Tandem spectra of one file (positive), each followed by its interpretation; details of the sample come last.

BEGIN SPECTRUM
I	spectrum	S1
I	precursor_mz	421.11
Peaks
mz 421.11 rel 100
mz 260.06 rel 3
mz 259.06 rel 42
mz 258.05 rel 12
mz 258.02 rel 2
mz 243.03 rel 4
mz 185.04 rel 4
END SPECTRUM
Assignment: C18H22NaO10+; most likely C18H22O10 as [M+Na]+. No structure assigned. Likely class: Organooxygen compounds. Estimated probability 0.95. Retention time: 140 s.
Structure candidates for C18H22O10 [M+Na]+, most likely first: Cnidioside B, COc1c(OC2OC(CO)C(O)C(O)C2O)c(CCC(=O)O)cc2ccoc12 (8%) | Picraquassioside A, COc1c(CCC(=O)O)c(OC2OC(CO)C(O)C(O)C2O)cc2occc12 (4%) | not listed (88%)

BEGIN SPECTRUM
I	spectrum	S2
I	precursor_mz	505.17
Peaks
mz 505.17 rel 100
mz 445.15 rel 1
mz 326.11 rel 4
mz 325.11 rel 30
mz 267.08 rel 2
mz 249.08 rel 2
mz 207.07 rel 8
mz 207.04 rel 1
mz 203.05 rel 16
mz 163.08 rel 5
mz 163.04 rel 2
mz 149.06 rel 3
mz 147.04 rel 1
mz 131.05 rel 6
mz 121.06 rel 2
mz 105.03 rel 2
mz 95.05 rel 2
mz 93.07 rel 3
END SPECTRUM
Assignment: Tentative composition C23H30NaO11+. Estimated probability 0.57. Retention time: 142 s.

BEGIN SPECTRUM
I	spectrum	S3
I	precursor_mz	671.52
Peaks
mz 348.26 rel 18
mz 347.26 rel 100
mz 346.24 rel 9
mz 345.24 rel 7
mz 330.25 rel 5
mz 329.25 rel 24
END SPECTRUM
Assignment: Tentative composition C40H72NaO6+. Estimated probability 0.85. Retention time: 242 s.

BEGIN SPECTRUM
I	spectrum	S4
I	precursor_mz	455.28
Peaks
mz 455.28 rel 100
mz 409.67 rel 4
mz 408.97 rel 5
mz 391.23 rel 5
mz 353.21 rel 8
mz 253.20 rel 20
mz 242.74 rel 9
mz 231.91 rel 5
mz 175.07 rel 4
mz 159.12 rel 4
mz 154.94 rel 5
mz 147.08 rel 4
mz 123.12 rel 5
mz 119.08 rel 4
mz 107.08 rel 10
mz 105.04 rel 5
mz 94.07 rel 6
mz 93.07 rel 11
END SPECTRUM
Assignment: Tentative composition C26H40NaO5+. Another ion of the same compound would help confirm this. Estimated probability 0.79. Retention time: 274 s.

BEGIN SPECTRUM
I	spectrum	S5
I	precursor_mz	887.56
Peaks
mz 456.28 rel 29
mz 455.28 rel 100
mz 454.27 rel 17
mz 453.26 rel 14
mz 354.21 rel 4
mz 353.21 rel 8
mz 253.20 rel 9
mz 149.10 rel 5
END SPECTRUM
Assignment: Tentative composition C52H80NaO10+. Estimated probability 0.87. Retention time: 274 s.

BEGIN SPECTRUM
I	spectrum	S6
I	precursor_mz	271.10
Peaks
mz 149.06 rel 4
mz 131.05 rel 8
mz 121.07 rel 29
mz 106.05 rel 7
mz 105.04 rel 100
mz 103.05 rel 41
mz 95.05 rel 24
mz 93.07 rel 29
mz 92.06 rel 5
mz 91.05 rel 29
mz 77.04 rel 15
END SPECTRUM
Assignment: C16H15O4+; most likely C16H14O4 as [M+H]+. No structure assigned. Estimated probability 0.74. Retention time: 144 s.
Structure candidates for C16H14O4 [M+H]+, most likely first: O=Cc1ccccc1OCCOc1ccccc1C=O (38%) | 3-[2-(3-formylphenoxy)ethoxy]benzaldehyde, O=Cc1cccc(OCCOc2cccc(C=O)c2)c1 (10%) | not listed (52%)

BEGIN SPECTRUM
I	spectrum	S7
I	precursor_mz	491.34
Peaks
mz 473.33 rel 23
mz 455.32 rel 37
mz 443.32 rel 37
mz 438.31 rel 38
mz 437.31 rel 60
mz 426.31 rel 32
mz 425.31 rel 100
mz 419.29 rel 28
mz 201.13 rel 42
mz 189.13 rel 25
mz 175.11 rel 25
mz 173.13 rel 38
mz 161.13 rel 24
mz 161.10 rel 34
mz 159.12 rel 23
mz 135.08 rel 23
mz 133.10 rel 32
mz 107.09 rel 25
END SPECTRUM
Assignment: C29H47O6+; most likely C29H46O6 as [M+H]+. No structure assigned. Estimated probability 0.83. Retention time: 158 s.

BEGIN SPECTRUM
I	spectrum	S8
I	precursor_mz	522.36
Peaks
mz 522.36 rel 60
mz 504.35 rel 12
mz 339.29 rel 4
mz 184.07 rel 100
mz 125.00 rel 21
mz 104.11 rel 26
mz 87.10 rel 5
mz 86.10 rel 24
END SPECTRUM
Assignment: Composition C26H53NO7P+; not identified further. This scan alone may not settle the call. Estimated probability 0.96. Retention time: 238 s.

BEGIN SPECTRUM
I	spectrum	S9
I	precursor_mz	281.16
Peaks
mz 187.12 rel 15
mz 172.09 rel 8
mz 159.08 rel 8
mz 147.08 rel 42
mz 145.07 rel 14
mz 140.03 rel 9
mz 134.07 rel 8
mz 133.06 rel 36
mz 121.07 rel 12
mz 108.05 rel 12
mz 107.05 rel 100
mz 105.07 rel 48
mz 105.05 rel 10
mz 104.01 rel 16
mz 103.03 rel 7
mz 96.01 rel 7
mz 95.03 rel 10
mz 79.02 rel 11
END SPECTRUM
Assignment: Tentative composition C19H21O2+. Estimated probability 0.70. Retention time: 159 s.

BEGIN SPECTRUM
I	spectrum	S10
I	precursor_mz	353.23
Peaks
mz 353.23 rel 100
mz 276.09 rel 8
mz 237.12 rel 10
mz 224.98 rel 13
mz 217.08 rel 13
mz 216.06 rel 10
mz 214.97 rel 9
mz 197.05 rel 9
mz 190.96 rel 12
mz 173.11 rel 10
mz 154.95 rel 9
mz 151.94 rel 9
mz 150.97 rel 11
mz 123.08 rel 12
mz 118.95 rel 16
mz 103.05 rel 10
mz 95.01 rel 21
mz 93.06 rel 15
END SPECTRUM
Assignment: Tentative composition C18H34NaO5+. Another ion of the same compound would help confirm this. Retention time: 179 s.

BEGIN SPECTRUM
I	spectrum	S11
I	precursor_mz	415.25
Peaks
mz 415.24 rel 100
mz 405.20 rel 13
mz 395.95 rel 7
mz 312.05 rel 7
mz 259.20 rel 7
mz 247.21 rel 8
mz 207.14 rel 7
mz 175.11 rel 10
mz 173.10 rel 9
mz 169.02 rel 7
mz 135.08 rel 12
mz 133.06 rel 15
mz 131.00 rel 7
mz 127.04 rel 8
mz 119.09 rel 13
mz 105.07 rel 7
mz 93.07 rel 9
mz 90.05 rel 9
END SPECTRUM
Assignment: Tentative composition C23H36NaO5+. Another ion of the same compound would help confirm this. Retention time: 255 s.

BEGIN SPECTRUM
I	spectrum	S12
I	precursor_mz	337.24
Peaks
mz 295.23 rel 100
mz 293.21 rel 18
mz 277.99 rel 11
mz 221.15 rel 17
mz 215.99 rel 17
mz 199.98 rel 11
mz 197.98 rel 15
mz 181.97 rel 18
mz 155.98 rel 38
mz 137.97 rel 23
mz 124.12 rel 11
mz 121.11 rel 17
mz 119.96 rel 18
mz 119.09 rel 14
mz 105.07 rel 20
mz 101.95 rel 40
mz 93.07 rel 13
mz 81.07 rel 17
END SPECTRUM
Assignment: Tentative composition C20H33O4+. Retention time: 206 s.

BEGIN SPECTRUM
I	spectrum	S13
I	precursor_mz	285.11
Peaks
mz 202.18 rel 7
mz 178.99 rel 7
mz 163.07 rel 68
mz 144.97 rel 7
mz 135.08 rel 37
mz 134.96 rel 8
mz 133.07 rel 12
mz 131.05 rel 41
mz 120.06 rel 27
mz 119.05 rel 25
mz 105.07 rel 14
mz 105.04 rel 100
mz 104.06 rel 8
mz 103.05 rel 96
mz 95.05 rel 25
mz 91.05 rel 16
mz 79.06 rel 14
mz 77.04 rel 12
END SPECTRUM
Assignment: C17H17O4+; most likely C17H16O4 as [M+H]+. No structure assigned. Estimated probability 0.86. Retention time: 142 s.
Structure candidates for C17H16O4 [M+H]+, most likely first: CC(COC(=O)c1ccccc1)OC(=O)c1ccccc1 (19%) | coniferyl benzoate, COc1cc(C=CCOC(=O)c2ccccc2)ccc1O (10%) | COC1OC(COC(=O)c2ccccc2)c2ccccc21 (3%) | not listed (68%)

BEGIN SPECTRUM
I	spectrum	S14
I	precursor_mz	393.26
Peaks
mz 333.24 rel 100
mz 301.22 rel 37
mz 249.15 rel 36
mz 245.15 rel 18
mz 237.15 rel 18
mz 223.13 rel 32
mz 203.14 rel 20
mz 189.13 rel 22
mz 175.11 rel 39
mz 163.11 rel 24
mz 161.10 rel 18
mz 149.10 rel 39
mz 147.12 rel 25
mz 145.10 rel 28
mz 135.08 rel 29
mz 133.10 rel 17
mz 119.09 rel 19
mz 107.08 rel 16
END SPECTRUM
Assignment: Tentative composition C23H37O5+. Estimated probability 0.90. Retention time: 254 s.
Structure candidates for C23H36O5 [M+H]+, most likely first: COC(=O)CC(C)CCC1=C(C)C(=O)C(OC(C)=O)C2C(C)(C)CCCC12C (31%) | not listed (69%)

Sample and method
Instrument: Maxis II HD Bruker q-TOF
Study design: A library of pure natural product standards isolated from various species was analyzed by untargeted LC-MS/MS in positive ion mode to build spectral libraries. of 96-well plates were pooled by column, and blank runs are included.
Run type: standard
Study: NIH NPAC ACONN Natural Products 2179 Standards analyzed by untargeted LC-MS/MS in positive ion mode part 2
